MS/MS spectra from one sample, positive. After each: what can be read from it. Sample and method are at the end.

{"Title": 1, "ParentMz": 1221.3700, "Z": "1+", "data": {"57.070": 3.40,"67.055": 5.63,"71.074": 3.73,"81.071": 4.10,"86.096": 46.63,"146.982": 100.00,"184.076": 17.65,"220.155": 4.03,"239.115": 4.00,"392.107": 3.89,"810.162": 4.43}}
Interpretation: Fragments with one fitting formula: 86.096 C5H12N+, 67.055 C5H7+. It comes off at 6.6 min.

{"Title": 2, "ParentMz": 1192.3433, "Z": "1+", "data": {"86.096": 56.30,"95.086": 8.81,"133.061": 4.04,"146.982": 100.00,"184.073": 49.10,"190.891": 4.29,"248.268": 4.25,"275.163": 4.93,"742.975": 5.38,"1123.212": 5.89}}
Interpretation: Fragments with one fitting formula: 95.086 C7H11+, 86.096 C5H12N+. It comes off at 6.6 min.

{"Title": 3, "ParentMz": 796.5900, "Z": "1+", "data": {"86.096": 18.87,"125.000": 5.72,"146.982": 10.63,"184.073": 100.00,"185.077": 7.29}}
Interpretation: Best ion formula, uncertain: C45H83NO8P+. It comes off at 6.8 min.
Peaks:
m/z 184.073 C5H15NO4P+
m/z 125.000 C2H6O4P+
m/z 86.096 C5H12N+

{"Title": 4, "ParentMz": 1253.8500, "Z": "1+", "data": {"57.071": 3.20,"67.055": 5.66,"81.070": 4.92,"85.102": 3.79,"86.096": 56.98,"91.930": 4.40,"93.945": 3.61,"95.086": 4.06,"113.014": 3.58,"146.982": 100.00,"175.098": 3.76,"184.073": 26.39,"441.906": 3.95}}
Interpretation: Fragments with one fitting formula: 86.096 C5H12N+, 67.055 C5H7+. It comes off at 7.1 min.

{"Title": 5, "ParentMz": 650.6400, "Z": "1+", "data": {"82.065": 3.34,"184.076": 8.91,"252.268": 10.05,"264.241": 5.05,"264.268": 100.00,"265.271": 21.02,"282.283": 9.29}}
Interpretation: Tentatively the lipid Cer 42:1;O2 (C42H83NO3, [M+H]+). Confidence 0.59. It comes off at 7.2 min.
Peaks:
m/z 264.268 C18H34N+
m/z 252.268 C17H34N+

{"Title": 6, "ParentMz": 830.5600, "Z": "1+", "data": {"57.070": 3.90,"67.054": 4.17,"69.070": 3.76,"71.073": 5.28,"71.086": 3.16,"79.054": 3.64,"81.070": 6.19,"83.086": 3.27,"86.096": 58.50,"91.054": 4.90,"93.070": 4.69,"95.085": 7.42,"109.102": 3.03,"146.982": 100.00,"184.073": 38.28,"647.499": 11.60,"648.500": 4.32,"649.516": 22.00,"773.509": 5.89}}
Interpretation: Best ion formula, uncertain: C46H82NNaO8P+. Class: Glycerophospholipids. Confidence 0.69. It comes off at 7.3 min.
Peaks:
m/z 773.509 C43H75NaO8P+ (C3H7N lost)
m/z 146.982 C2H5NaO4P+
m/z 95.085 C7H11+
m/z 93.070 C7H9+
m/z 91.054 C7H7+
m/z 86.096 C5H12N+
m/z 81.070 C6H9+
m/z 67.054 C5H7+

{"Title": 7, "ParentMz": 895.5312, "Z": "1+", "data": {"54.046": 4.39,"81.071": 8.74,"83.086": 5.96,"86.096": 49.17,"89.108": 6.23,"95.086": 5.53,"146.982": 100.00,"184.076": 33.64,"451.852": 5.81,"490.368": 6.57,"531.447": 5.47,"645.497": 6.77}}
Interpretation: Fragments with one fitting formula: 95.086 C7H11+, 89.108 C4H13N2+, 86.096 C5H12N+, 83.086 C6H11+, 81.071 C6H9+. It comes off at 7.5 min.

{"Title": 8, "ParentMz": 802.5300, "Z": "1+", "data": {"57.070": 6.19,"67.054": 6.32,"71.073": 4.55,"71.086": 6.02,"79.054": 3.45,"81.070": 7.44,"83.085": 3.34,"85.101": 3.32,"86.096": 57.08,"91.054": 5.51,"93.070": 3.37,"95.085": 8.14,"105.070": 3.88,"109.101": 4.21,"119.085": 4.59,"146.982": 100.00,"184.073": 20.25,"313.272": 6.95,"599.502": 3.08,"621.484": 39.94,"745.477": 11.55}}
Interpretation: C44H78NNaO8P+; most likely C44H78NO8P as [M+Na]+. No structure assigned. A better scan would help confirm this. Confidence 0.79. It comes off at 7.6 min.
Peaks:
m/z 745.477 C41H71NaO8P+ (C3H7N lost)
m/z 313.272 C19H37O3+
m/z 146.982 C2H5NaO4P+
m/z 119.085 C9H11+
m/z 109.101 C8H13+
m/z 95.085 C7H11+
m/z 91.054 C7H7+
m/z 86.096 C5H12N+
m/z 81.070 C6H9+
m/z 71.086 C5H11+
m/z 67.054 C5H7+
m/z 57.070 C4H9+

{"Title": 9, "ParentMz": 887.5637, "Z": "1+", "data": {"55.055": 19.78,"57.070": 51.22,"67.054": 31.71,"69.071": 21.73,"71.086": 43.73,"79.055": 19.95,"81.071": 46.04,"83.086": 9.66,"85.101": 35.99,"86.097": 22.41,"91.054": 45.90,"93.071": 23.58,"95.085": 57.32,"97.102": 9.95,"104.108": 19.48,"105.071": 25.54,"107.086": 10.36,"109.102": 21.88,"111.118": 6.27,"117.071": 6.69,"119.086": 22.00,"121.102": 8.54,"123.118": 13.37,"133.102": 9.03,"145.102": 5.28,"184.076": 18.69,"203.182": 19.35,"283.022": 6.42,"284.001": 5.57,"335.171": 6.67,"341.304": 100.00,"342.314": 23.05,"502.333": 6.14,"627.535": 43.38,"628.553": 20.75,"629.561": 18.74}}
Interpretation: Fragments with one fitting formula: 145.102 C11H13+, 133.102 C10H13+, 123.118 C9H15+, 121.102 C9H13+, 119.086 C9H11+, 117.071 C9H9+, 111.118 C8H15+, 109.102 C8H13+, 107.086 C8H11+, 105.071 C8H9+, 104.108 C5H14NO+, 97.102 C7H13+, 95.085 C7H11+, 93.071 C7H9+, 91.054 C7H7+, 86.097 C5H12N+, 85.101 C6H13+, 83.086 C6H11+, 81.071 C6H9+, 79.055 C6H7+, 71.086 C5H11+, 69.071 C5H9+, 67.054 C5H7+, 57.070 C4H9+, 55.055 C4H7+. It comes off at 7.8 min.

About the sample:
Species: Homo sapiens
Instrument: Q Exactive
Preparation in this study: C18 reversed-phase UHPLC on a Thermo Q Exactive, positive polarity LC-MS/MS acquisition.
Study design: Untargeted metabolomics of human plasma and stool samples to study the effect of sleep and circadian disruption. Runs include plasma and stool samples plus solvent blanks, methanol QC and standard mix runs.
Material: blood plasma
Method: C18 RP-UHPLC, positive mode, Q Exactive
Data set: ONR HumanStudy
MassIVE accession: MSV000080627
